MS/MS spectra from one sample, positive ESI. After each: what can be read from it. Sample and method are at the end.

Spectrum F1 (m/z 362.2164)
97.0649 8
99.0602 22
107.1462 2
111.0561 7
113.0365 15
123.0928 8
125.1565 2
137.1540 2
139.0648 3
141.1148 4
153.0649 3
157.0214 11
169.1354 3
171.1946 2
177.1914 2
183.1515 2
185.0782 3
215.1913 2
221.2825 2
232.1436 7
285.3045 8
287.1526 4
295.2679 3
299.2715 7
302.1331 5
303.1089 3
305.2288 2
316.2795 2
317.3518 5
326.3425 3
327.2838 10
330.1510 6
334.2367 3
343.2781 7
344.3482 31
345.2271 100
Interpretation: Ion formula C17H32NO7+; adduct and structure open. This scan alone may not settle the call. Some main peaks are unassigned, so the spectrum may be mixed. Observed at 2.4 min.

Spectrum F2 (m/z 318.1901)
83.1026 2
95.0284 3
97.0798 11
99.0385 19
101.0567 5
109.0693 6
111.0753 4
113.1053 7
115.0668 6
123.1423 5
125.0697 5
127.0919 6
137.1431 2
141.1601 4
143.0739 3
153.1864 2
155.1393 4
157.0534 34
165.1686 4
169.1694 8
171.0546 3
183.0922 4
187.0968 2
201.0906 2
203.1612 3
213.2475 2
221.1871 2
225.1980 1
241.0679 3
243.1151 7
255.1149 2
274.2392 2
283.1355 9
299.1308 2
300.3481 13
301.1642 100 C15H25O6+ loss of NH3
Interpretation: C15H28NO6+; most likely C15H24O6 as [M+NH4]+. No structure assigned. This scan alone may not settle the call. Observed at 2.4 min.
Ranked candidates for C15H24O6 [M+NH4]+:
CC=COC1C(C2COC(C)(C)O2)OC2OC(C)(C)OC21 (0.10)
not listed (0.90)

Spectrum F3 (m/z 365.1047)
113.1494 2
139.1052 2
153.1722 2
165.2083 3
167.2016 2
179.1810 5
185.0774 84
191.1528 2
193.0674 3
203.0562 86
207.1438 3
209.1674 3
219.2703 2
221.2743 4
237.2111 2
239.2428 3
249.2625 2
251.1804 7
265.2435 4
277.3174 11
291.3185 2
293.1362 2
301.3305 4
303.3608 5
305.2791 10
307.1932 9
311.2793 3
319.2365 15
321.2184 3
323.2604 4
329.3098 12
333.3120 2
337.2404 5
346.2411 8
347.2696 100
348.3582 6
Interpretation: Best ion formula, uncertain: C12H22NaO11+. Observed at 2.4 min.

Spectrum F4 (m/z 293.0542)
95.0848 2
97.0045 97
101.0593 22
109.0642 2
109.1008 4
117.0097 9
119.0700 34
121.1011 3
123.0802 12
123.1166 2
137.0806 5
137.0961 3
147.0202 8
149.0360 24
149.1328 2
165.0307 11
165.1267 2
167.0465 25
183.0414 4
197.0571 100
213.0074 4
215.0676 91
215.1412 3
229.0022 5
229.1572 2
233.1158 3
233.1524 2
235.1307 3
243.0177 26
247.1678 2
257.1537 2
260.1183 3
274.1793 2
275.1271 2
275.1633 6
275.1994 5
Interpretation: Reads as inorganic or metal-containing ion. This scan alone may not settle the call. Observed at 2.5 min.

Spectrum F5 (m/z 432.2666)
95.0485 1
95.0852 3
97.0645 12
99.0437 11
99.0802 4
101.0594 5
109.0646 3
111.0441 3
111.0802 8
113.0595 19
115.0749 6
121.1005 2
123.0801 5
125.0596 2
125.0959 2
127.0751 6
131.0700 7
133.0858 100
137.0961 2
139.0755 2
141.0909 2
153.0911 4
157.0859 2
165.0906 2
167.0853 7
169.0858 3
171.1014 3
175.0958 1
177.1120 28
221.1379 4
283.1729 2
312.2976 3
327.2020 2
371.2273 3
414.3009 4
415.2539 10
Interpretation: Low-mass fragments fit 133.0858 C6H13O3+, 131.0700 C6H11O3+, 127.0751 C7H11O2+, 123.0801 C8H11O+, 115.0749 C6H11O2+, 113.0595 C6H9O2+, 111.0802 C7H11O+, 101.0594 C5H9O2+, 99.0437 C5H7O2+, 97.0645 C6H9O+. Possible markers: 133.0858 (polyethylene glycol unit). Observed at 2.5 min.

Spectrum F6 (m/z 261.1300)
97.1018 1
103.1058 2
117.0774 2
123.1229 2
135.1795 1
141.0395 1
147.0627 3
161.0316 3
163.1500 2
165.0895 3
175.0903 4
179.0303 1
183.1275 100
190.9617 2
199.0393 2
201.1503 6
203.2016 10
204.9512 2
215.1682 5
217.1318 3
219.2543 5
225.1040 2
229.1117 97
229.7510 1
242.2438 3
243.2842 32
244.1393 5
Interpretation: Ion formula C10H22NaO6+; adduct and structure open. Another ion of the same compound would help confirm this. Some main peaks are unassigned, so the spectrum may be mixed. Observed at 2.6 min.

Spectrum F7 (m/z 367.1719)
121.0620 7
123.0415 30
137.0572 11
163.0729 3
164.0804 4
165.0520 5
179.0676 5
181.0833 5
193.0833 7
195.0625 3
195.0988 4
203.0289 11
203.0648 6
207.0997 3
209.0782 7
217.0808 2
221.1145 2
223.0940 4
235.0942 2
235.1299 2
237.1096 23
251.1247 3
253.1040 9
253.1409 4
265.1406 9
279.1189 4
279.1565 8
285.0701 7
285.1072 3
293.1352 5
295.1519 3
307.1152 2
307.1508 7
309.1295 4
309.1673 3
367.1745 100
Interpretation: Precursor loses C2H4O2 to 307.1508. Observed at 2.6 min.

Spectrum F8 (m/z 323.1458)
104.9921 1
121.0622 2 C6H10NaO+
123.0416 9 C5H8NaO2+
127.0154 4
137.0573 2 C6H10NaO2+ loss of C9H14O4
164.0805 1
165.0520 2 C7H10NaO3+ loss of C8H14O3
175.1095 1 C10H16NaO+ loss of C5H8O5
177.0883 1 C9H14NaO2+ loss of C6H10O4
179.0676 1 C8H12NaO3+ loss of C7H12O3
181.0840 1 C8H14NaO3+ loss of C7H10O3
191.0682 1 C9H12NaO3+ loss of C6H12O3
193.0835 7 C9H14NaO3+ loss of C6H10O3
197.0573 2
205.0833 1 C10H14NaO3+ loss of C5H10O3
207.0993 1 C10H16NaO3+ loss of C5H8O3
209.0783 20 C9H14NaO4+ loss of C6H10O2
221.1153 1 C11H18NaO3+ loss of C4H6O3
223.0938 3 C10H16NaO4+ loss of C5H8O2
227.0672 1
235.0939 2 C11H16NaO4+ loss of C4H8O2
235.1306 4 C12H20NaO3+ loss of C3H4O3
241.0426 1
249.1097 1 C12H18NaO4+ loss of C3H6O2
251.0884 1 C11H16NaO5+ loss of C4H8O
251.1252 1 C12H20NaO4+ loss of C3H4O2
262.8975 5
263.0907 1
263.1253 11 C13H20NaO4+ loss of C2H4O2
265.1047 2 C12H18NaO5+ loss of C3H6O
265.1414 1 C13H22NaO4+ loss of C2H2O2
277.1426 1
280.9083 3
305.1357 2 C15H22NaO5+ loss of H2O
305.1730 2
323.1466 100 C15H24NaO6+ (precursor)
Interpretation: C15H24NaO6+; most likely C15H24O6 as [M+Na]+. No structure assigned. Observed at 2.6 min.

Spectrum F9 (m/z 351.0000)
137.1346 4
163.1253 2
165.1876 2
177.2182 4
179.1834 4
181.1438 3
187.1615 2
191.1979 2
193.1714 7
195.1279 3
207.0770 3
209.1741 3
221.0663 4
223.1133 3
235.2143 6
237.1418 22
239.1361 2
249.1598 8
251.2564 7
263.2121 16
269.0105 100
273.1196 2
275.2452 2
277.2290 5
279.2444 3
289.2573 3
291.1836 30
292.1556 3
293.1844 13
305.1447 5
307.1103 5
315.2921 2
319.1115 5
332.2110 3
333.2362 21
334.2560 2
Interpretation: Likely salt cluster ion: C8H12O8Na5+. This scan alone may not settle the call. Observed at 2.7 min.

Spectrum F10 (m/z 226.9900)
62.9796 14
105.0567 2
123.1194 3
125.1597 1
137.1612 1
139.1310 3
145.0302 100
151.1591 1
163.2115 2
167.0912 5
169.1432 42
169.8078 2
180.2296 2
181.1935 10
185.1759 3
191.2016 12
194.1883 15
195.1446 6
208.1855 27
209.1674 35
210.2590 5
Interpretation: Reads as inorganic or metal-containing ion. This scan alone may not settle the call. Observed at 2.7 min.

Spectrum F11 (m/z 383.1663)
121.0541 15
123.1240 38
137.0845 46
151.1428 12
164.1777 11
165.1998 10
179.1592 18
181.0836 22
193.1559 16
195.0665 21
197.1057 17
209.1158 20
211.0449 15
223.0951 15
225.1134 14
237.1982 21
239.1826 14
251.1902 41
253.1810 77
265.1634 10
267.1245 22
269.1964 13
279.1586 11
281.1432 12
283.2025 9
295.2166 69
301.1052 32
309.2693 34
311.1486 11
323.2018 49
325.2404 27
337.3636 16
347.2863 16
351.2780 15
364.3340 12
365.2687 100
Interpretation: Best ion formula, uncertain: C17H28NaO8+. This scan alone may not settle the call. Observed at 2.8 min.

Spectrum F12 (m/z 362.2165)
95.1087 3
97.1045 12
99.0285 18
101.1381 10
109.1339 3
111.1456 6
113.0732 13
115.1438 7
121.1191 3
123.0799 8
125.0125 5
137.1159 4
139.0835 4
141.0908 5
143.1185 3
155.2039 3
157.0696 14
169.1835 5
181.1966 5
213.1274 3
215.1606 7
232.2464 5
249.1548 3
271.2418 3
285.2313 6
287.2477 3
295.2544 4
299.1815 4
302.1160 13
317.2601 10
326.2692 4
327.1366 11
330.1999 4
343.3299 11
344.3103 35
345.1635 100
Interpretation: Ion formula C17H32NO7+; adduct and structure open. This scan alone may not settle the call. Some main peaks are unassigned, so the spectrum may be mixed. Observed at 2.9 min.

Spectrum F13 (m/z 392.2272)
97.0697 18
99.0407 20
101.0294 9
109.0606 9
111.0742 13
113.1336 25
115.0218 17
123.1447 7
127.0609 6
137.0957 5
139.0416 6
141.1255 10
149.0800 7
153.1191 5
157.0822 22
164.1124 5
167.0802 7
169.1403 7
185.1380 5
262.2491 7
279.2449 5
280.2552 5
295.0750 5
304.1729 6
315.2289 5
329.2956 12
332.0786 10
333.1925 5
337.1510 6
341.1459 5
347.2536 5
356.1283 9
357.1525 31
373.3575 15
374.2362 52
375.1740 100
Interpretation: Best ion formula, uncertain: C19H30N5O4+. This scan alone may not settle the call. Some main peaks are unassigned, so the spectrum may be mixed. Observed at 2.9 min.

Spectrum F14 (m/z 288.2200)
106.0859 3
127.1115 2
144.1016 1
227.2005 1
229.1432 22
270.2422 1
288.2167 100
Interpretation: Not annotated. Observed at 2.9 min.

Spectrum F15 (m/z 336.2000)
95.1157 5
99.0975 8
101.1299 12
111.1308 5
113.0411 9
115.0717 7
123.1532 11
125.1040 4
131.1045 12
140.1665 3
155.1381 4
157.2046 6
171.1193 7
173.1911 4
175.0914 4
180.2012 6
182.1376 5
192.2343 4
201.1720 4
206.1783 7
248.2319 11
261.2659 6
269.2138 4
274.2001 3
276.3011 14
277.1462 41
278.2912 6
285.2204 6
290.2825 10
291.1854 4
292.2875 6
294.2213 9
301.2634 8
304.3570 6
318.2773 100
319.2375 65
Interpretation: Best ion formula, uncertain: C15H30NO7+. Another ion of the same compound would help confirm this. Some main peaks are unassigned, so the spectrum may be mixed. Observed at 3.0 min.

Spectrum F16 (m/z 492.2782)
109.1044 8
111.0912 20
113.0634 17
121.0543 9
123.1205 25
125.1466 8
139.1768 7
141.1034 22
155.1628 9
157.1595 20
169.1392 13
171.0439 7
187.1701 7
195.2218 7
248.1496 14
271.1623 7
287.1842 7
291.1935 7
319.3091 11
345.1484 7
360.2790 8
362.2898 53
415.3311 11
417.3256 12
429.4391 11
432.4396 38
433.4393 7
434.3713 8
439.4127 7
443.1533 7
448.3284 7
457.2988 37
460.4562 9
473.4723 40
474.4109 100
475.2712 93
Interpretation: Ion formula C23H42NO10+; adduct and structure open. This scan alone may not settle the call. Some main peaks are unassigned, so the spectrum may be mixed. Observed at 3.0 min.

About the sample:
Organism or sample type: Homo sapiens
Mass spectrometer: LTQ Velos ETD
Material: blood plasma
Method: LC-MS/MS lipidomics, positive mode
Project: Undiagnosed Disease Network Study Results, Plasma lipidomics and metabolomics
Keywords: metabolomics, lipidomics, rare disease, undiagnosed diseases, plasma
